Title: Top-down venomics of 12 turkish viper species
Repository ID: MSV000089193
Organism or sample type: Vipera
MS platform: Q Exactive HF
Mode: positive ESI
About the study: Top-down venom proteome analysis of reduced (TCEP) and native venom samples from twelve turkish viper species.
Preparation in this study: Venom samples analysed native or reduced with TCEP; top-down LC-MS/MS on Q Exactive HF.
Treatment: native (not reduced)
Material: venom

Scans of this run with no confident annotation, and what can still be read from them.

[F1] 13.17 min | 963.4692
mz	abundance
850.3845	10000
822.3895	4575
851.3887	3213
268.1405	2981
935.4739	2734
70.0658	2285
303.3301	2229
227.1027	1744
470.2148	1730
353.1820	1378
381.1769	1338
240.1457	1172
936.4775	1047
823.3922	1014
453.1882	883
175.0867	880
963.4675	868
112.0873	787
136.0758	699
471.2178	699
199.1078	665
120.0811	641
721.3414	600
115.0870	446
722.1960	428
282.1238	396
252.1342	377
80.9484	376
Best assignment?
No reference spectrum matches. No formula scored well. Losses from the precursor: CO to 935.4739. Fragments with one fitting formula: 136.0758 C8H10NO+, 120.0811 C8H10N+, 112.0873 C5H10N3+.

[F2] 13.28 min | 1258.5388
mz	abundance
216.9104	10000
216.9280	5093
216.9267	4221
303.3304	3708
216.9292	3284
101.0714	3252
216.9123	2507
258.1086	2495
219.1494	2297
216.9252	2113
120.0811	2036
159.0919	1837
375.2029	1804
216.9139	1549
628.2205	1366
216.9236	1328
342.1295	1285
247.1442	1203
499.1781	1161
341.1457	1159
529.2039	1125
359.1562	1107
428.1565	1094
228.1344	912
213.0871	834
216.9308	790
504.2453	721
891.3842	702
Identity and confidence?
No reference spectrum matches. No formula scored well. Fragments with one fitting formula: 159.0919 C10H11N2+, 120.0811 C8H10N+, 101.0714 C4H9N2O+. Often a marker: 159.0919 (tryptophan immonium), 120.0811 (phenylalanine immonium); isomers are possible.

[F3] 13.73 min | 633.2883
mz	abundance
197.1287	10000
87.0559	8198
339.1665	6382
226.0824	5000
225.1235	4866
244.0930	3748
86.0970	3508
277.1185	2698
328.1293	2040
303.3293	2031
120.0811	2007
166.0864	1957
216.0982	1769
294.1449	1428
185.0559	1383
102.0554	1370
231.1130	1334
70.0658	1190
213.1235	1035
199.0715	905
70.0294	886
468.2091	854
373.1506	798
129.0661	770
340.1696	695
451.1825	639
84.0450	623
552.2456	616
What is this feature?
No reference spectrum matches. Candidate ion formulas, none certain: C29H41N6O10+ 0.09. Fragments with one fitting formula: 129.0661 C5H9N2O2+, 120.0811 C8H10N+, 102.0554 C4H8NO2+, 87.0559 C3H7N2O+, 86.0970 C5H12N+, 84.0450 C4H6NO+. Often a marker: 120.0811 (phenylalanine immonium), 86.0970 (leucine or isoleucine immonium); isomers are possible.

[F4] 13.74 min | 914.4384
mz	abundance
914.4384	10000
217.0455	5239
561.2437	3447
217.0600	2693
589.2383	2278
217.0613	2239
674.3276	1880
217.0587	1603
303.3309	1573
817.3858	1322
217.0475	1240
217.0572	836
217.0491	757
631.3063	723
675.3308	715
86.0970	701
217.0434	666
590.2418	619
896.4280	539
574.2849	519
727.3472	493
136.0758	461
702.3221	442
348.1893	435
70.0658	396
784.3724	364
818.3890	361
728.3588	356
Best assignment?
C44H61N9NaO11+; most likely C44H61N9O11 as [M+Na]+. No structure assigned. Another ion of the same compound would help confirm this.
Peaks: m/z 70.0658 C4H8N+ | m/z 86.0970 C5H12N+ | m/z 136.0758 C8H10NO+ | m/z 217.0572 C6H9N4O5+ | m/z 217.0600 C9H7N5O2+• | m/z 217.0613 C11H9N2O3+ | m/z 817.3858 C39H54N8NaO10+ (loss of C5H7NO) | m/z 896.4280 C44H59N9NaO10+ (loss of H2O) | m/z 914.4384 precursor

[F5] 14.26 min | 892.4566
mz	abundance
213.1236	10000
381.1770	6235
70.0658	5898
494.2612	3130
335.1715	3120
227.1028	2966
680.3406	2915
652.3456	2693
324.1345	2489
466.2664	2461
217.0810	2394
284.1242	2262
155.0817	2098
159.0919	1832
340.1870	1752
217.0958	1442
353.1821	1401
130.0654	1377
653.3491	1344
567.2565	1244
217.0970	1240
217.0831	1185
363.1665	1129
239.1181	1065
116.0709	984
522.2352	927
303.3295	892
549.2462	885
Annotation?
C44H62N9O11+; most likely C44H61N9O11 as [M+H]+. No structure assigned.
Peaks: m/z 70.0658 C4H8N+ | m/z 116.0709 C5H10NO2+ | m/z 130.0654 C9H8N+ | m/z 155.0817 C7H11N2O2+ | m/z 159.0919 C10H11N2+ | m/z 213.1236 C10H17N2O3+ | m/z 217.0810 C6H11N5O4+• | m/z 217.0958 C10H11N5O+• | m/z 217.0970 C12H13N2O2+ | m/z 227.1028 C10H15N2O4+ | m/z 239.1181 C15H15N2O+ | m/z 284.1242 C12H18N3O5+ | m/z 324.1345 C18H18N3O3+ | m/z 340.1870 C16H26N3O5+ | m/z 680.3406 C34H46N7O8+

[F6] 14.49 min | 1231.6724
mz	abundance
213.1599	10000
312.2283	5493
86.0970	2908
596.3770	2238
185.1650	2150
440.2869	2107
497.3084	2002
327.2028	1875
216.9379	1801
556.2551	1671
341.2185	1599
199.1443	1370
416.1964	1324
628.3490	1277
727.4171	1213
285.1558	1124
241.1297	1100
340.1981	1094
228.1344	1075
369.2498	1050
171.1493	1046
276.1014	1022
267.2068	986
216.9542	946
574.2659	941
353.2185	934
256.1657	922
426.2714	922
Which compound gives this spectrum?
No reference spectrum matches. No formula scored well. Fragments with one fitting formula: 171.1493 C9H19N2O+, 86.0970 C5H12N+. Often a marker: 86.0970 (leucine or isoleucine immonium); isomers are possible.

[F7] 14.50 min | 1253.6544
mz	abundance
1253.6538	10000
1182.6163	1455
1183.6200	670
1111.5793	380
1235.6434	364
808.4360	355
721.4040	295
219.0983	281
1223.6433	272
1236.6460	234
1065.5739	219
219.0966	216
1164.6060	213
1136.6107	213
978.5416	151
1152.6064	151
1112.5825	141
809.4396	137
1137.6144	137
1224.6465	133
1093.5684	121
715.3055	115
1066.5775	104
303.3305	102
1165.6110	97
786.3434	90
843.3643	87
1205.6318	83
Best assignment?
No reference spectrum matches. No formula scored well. Losses from the precursor: H2O to 1235.6434, CH2O to 1223.6433.

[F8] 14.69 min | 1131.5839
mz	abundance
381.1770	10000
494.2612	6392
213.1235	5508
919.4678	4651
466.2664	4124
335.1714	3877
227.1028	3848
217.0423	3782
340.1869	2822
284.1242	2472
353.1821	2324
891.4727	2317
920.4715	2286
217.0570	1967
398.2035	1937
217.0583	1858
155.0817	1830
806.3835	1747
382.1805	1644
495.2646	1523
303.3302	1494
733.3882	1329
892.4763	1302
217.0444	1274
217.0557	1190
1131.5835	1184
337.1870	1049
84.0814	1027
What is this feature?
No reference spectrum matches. No formula scored well. Fragments with one fitting formula: 155.0817 C7H11N2O2+, 84.0814 C5H10N+.

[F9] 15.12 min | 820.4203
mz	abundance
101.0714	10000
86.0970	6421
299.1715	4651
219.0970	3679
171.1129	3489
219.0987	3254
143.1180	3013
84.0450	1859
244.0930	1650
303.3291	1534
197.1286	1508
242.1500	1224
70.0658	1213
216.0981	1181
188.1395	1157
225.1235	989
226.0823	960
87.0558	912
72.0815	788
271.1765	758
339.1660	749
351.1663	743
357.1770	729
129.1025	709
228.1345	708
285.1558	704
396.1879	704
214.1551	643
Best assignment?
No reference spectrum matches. No formula scored well. Fragments with one fitting formula: 171.1129 C8H15N2O2+, 143.1180 C7H15N2O+, 129.1025 C6H13N2O+, 101.0714 C4H9N2O+, 87.0558 C3H7N2O+, 86.0970 C5H12N+, 84.0450 C4H6NO+. Often a marker: 86.0970 (leucine or isoleucine immonium), 84.0450 (glutamate or glutamine fragment); isomers are possible.

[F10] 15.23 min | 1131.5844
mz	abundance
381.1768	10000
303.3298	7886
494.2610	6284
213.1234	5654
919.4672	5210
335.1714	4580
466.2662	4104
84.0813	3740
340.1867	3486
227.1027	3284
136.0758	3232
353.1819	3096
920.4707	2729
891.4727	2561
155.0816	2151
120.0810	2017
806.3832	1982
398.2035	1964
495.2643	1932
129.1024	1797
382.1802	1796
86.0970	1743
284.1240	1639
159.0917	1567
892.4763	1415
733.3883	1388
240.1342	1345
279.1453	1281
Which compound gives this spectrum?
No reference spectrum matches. No formula scored well. Fragments with one fitting formula: 159.0917 C10H11N2+, 155.0816 C7H11N2O2+, 136.0758 C8H10NO+, 129.1024 C6H13N2O+, 120.0810 C8H10N+, 86.0970 C5H12N+, 84.0813 C5H10N+. Often a marker: 159.0917 (tryptophan immonium), 136.0758 (tyrosine immonium), 120.0810 (phenylalanine immonium); isomers are possible.

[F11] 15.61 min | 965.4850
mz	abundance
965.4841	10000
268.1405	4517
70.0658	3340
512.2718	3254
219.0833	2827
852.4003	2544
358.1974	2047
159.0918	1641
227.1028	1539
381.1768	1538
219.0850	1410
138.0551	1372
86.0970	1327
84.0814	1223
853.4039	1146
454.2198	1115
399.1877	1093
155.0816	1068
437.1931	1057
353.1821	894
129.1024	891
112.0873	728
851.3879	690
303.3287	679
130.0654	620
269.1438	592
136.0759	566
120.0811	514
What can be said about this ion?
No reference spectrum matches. No formula scored well. Fragments with one fitting formula: 159.0918 C10H11N2+, 155.0816 C7H11N2O2+, 138.0551 C7H8NO2+, 136.0759 C8H10NO+, 130.0654 C9H8N+, 129.1024 C6H13N2O+, 120.0811 C8H10N+, 112.0873 C5H10N3+, 86.0970 C5H12N+, 84.0814 C5H10N+. Often a marker: 159.0918 (tryptophan immonium), 86.0970 (leucine or isoleucine immonium), 84.0814 (lysine or pipecolate immonium); isomers are possible.

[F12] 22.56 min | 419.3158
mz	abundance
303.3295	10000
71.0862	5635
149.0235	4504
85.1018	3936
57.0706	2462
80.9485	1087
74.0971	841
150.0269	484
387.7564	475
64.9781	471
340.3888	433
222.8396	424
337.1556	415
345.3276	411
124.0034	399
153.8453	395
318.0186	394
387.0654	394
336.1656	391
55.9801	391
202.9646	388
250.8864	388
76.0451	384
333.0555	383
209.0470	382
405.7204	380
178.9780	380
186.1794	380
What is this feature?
C26H43O4+; most likely C26H42O4 as [M+H]+. No structure assigned. Likely class: Benzene and substituted derivatives.
Peaks: m/z 57.0706 C4H9+ | m/z 71.0862 C5H11+ | m/z 85.1018 C6H13+ | m/z 149.0235 C8H5O3+
Possible structures for C26H42O4 [M+H]+ (probability): Diisononyl phthalate, CC(C)CCCCCCOC(=O)c1ccccc1C(=O)OCCCCCCC(C)C 25% | Maxacalcitol, C=C1C(=CC=C2CCCC3(C)C2CCC3C(C)OCCC(C)(C)O)CC(O)CC1O 18% | Bis(3,5,5-trimethylhexyl) phthalate, CC(CCOC(=O)c1ccccc1C(=O)OCCC(C)CC(C)(C)C)CC(C)(C)C 7% | CC(C)CCCCCCCOC(=O)c1ccccc1C(=O)OCCCCCC(C)C 5% | bis(3,3,5-trimethylhexyl) benzene-1,2-dicarboxylate, CC(C)CC(C)(C)CCOC(=O)c1ccccc1C(=O)OCCC(C)(C)CC(C)C 3% | something else 42%

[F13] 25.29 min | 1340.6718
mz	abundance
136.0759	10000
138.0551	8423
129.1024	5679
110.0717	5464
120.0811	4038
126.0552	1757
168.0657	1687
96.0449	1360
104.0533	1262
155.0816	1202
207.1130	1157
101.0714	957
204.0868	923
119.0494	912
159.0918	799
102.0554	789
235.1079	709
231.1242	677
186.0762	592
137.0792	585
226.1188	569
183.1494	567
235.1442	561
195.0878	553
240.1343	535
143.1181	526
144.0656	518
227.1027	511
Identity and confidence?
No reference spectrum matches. No formula scored well. Fragments with one fitting formula: 168.0657 C8H10NO3+, 159.0918 C10H11N2+, 155.0816 C7H11N2O2+, 144.0656 C6H10NO3+, 143.1181 C7H15N2O+, 138.0551 C7H8NO2+, 136.0759 C8H10NO+, 129.1024 C6H13N2O+, 126.0552 C6H8NO2+, 120.0811 C8H10N+, 110.0717 C5H8N3+, 102.0554 C4H8NO2+, 101.0714 C4H9N2O+, 96.0449 C5H6NO+. Often a marker: 136.0759 (tyrosine immonium), 120.0811 (phenylalanine immonium), 110.0717 (histidine immonium); isomers are possible.

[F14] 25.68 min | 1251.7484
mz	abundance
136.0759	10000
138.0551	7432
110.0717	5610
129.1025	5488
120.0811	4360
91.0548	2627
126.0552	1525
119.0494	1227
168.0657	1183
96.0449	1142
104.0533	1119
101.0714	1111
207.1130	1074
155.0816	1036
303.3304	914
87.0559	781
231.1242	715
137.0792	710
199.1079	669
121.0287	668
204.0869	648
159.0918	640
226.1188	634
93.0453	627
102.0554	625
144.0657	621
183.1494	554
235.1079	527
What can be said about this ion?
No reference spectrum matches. No formula scored well. Fragments with one fitting formula: 168.0657 C8H10NO3+, 159.0918 C10H11N2+, 155.0816 C7H11N2O2+, 144.0657 C6H10NO3+, 138.0551 C7H8NO2+, 136.0759 C8H10NO+, 129.1025 C6H13N2O+, 126.0552 C6H8NO2+, 120.0811 C8H10N+, 110.0717 C5H8N3+, 102.0554 C4H8NO2+, 101.0714 C4H9N2O+, 96.0449 C5H6NO+, 93.0453 C5H5N2+, 91.0548 C7H7+, 87.0559 C3H7N2O+. Often a marker: 136.0759 (tyrosine immonium), 120.0811 (phenylalanine immonium), 110.0717 (histidine immonium); isomers are possible.

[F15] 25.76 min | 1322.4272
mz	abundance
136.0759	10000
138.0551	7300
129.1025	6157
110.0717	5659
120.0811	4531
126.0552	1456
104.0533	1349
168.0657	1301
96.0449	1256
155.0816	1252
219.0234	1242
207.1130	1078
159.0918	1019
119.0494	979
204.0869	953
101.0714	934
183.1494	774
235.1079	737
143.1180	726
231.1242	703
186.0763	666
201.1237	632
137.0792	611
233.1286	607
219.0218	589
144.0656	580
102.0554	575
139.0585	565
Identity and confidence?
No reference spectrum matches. No formula scored well. Fragments with one fitting formula: 168.0657 C8H10NO3+, 159.0918 C10H11N2+, 155.0816 C7H11N2O2+, 144.0656 C6H10NO3+, 143.1180 C7H15N2O+, 138.0551 C7H8NO2+, 136.0759 C8H10NO+, 129.1025 C6H13N2O+, 126.0552 C6H8NO2+, 120.0811 C8H10N+, 110.0717 C5H8N3+, 102.0554 C4H8NO2+, 101.0714 C4H9N2O+, 96.0449 C5H6NO+. Often a marker: 136.0759 (tyrosine immonium), 120.0811 (phenylalanine immonium), 110.0717 (histidine immonium); isomers are possible.

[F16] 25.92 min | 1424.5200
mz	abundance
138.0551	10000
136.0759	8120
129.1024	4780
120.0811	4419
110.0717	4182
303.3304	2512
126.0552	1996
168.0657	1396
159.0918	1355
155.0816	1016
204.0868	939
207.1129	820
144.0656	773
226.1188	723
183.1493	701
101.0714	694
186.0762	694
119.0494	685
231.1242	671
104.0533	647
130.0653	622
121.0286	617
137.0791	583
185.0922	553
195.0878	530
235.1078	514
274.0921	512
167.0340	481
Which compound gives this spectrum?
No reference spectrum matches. No formula scored well. Fragments with one fitting formula: 168.0657 C8H10NO3+, 159.0918 C10H11N2+, 155.0816 C7H11N2O2+, 144.0656 C6H10NO3+, 138.0551 C7H8NO2+, 136.0759 C8H10NO+, 130.0653 C9H8N+, 129.1024 C6H13N2O+, 126.0552 C6H8NO2+, 120.0811 C8H10N+, 110.0717 C5H8N3+, 101.0714 C4H9N2O+. Often a marker: 136.0759 (tyrosine immonium), 120.0811 (phenylalanine immonium), 110.0717 (histidine immonium); isomers are possible.

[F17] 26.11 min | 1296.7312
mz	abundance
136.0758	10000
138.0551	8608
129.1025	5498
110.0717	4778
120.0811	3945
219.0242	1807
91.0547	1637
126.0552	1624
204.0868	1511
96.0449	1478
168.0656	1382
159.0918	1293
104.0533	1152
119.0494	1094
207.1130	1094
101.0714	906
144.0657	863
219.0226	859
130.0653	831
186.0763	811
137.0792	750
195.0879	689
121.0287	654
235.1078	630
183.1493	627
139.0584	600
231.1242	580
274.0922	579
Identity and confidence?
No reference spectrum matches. No formula scored well. Fragments with one fitting formula: 168.0656 C8H10NO3+, 159.0918 C10H11N2+, 144.0657 C6H10NO3+, 138.0551 C7H8NO2+, 136.0758 C8H10NO+, 130.0653 C9H8N+, 129.1025 C6H13N2O+, 126.0552 C6H8NO2+, 120.0811 C8H10N+, 110.0717 C5H8N3+, 101.0714 C4H9N2O+, 96.0449 C5H6NO+, 91.0547 C7H7+. Often a marker: 136.0758 (tyrosine immonium), 120.0811 (phenylalanine immonium), 110.0717 (histidine immonium); isomers are possible.

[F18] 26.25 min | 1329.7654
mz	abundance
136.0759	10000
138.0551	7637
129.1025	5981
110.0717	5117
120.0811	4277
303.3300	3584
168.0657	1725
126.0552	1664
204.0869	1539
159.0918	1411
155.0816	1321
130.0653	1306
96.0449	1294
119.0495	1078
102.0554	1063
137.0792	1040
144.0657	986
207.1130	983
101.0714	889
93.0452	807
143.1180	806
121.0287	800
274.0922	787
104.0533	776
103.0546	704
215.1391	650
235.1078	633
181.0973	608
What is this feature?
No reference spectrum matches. No formula scored well. Fragments with one fitting formula: 168.0657 C8H10NO3+, 159.0918 C10H11N2+, 155.0816 C7H11N2O2+, 144.0657 C6H10NO3+, 143.1180 C7H15N2O+, 138.0551 C7H8NO2+, 136.0759 C8H10NO+, 130.0653 C9H8N+, 129.1025 C6H13N2O+, 126.0552 C6H8NO2+, 120.0811 C8H10N+, 110.0717 C5H8N3+, 103.0546 C8H7+, 102.0554 C4H8NO2+, 101.0714 C4H9N2O+, 96.0449 C5H6NO+, 93.0452 C5H5N2+. Often a marker: 136.0759 (tyrosine immonium), 120.0811 (phenylalanine immonium), 110.0717 (histidine immonium); isomers are possible.

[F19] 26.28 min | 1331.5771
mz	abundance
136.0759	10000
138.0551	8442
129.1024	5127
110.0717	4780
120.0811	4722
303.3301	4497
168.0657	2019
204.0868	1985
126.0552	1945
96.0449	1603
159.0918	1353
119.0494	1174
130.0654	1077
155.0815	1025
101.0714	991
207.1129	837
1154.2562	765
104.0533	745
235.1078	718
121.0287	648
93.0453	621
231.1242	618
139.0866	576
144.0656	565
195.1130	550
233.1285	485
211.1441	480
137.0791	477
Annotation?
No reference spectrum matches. No formula scored well. Fragments with one fitting formula: 168.0657 C8H10NO3+, 159.0918 C10H11N2+, 155.0815 C7H11N2O2+, 144.0656 C6H10NO3+, 139.0866 C7H11N2O+, 138.0551 C7H8NO2+, 136.0759 C8H10NO+, 130.0654 C9H8N+, 129.1024 C6H13N2O+, 126.0552 C6H8NO2+, 120.0811 C8H10N+, 110.0717 C5H8N3+, 101.0714 C4H9N2O+, 96.0449 C5H6NO+, 93.0453 C5H5N2+. Often a marker: 136.0759 (tyrosine immonium), 120.0811 (phenylalanine immonium), 110.0717 (histidine immonium); isomers are possible.
